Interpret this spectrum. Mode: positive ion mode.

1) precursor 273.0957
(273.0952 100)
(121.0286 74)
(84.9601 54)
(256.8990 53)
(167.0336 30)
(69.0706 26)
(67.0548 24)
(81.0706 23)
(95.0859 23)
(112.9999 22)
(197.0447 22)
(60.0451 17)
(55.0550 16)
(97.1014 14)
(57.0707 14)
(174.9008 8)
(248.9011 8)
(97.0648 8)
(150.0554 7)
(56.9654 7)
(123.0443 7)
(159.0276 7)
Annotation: Ion formula probably C11H14N4NaO3+. Another ion of the same compound would help confirm this. Retention 1.1 min.
Fragment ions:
  m/z 273.0952 precursor
  m/z 197.0447 C8H6N4NaO+ (C3H8O2 lost)
  m/z 167.0336 C7H4N4Na+
  m/z 159.0276 C5H4N4NaO+
  m/z 150.0554 C8H8NO2+
  m/z 123.0443 C7H7O2+
  m/z 121.0286 C7H5O2+
  m/z 97.1014 C7H13+
  m/z 97.0648 C6H9O+
  m/z 95.0859 C7H11+
  m/z 81.0706 C6H9+
  m/z 69.0706 C5H9+
  m/z 67.0548 C5H7+
  m/z 60.0451 C2H6NO+
  m/z 57.0707 C4H9+
  m/z 55.0550 C4H7+

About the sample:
Sample origin: Mus musculus
Mass spectrometer: Q Exactive
Sample metadata: material: heart slices; method: C8 column, positive mode, Q Exactive; latitude and longitude as deposited: 35.19 N, 97.44 W; extract: aqueous only, no organic extraction
Dataset: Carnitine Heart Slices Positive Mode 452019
